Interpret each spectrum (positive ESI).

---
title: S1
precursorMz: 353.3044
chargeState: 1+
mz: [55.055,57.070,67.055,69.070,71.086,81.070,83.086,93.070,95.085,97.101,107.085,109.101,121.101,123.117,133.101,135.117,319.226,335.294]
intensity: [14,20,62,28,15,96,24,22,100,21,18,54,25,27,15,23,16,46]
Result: Ion formula C22H41O3+; adduct and structure open. A better scan would help confirm this. Estimated probability 0.95. Retention 4.4 min.
Fragment ions: m/z 335.294 C22H39O2+ loss of H2O; m/z 135.117 C10H15+; m/z 133.101 C10H13+; m/z 123.117 C9H15+; m/z 109.101 C8H13+; m/z 107.085 C8H11+; m/z 97.101 C7H13+; m/z 95.085 C7H11+; m/z 93.070 C7H9+; m/z 83.086 C6H11+; m/z 81.070 C6H9+; m/z 71.086 C5H11+; m/z 69.070 C5H9+; m/z 67.055 C5H7+; m/z 57.070 C4H9+; m/z 55.055 C4H7+

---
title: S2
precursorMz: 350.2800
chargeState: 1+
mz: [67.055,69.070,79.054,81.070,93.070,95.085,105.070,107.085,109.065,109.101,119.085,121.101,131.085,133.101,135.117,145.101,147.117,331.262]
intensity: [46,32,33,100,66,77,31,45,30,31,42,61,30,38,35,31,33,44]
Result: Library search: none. Formula candidates: C20H36N3O2+ (score 0.84, explains 96%). If right, neutral C20H35N3O2, [M+H]+. Assuming C20H36N3O2+: main product ions: 147.117 C11H15+, 145.101 C11H13+, 135.117 C10H15+, 133.101 C10H13+, 131.085 C10H11+, 119.085 C9H11+, 109.101 C8H13+, 109.065 C7H9O+, 107.085 C8H11+, 105.070 C8H9+, 95.085 C7H11+, 93.070 C7H9+, 81.070 C6H9+, 79.054 C6H7+, 69.070 C5H9+, 67.055 C5H7+. Retention 4.4 min.

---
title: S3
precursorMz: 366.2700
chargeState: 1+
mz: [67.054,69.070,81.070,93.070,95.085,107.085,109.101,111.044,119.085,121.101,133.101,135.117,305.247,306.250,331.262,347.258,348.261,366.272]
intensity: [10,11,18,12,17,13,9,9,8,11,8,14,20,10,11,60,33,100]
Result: Best ion formula, uncertain: C22H37O4+. What was isolated is the M+1 isotope of that ion. Estimated probability 0.63. Retention 4.5 min.

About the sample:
Source given for the study: environmental samples
Instrument: Q Exactive
Preparation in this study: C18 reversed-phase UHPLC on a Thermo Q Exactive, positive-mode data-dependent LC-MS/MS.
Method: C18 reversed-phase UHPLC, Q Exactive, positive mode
Dataset: EMP 500 Metabolomics
Accession: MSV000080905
